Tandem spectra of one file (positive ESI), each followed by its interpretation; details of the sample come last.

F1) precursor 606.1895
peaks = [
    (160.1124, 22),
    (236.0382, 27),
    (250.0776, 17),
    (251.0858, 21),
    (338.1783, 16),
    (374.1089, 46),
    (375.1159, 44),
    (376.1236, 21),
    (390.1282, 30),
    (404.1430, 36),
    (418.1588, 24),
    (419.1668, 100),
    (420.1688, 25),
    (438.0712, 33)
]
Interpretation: By mass alone: 160.1124 C11H14N+. Formula: undetermined. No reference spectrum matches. RT = 11.7 min

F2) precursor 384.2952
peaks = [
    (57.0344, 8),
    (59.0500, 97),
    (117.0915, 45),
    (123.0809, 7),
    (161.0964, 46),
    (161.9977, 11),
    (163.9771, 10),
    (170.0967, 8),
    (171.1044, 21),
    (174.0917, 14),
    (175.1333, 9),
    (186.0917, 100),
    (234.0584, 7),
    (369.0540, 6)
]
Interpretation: By mass alone: 123.0809 C8H11O+, 117.0915 C6H13O2+, 59.0500 C3H7O+, 57.0344 C3H5O+. Formula: undetermined. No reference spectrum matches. RT = 11.7 min

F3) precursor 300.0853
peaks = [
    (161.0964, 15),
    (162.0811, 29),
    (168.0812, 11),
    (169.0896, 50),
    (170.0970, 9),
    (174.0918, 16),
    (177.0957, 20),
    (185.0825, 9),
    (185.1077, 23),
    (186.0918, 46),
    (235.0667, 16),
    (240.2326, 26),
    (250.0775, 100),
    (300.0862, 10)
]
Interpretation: Formula: undetermined. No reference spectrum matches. RT = 11.7 min

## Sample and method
Source given for the study: environmental samples
Material: fracking fluid
Method: amino acid targeted analysis
Data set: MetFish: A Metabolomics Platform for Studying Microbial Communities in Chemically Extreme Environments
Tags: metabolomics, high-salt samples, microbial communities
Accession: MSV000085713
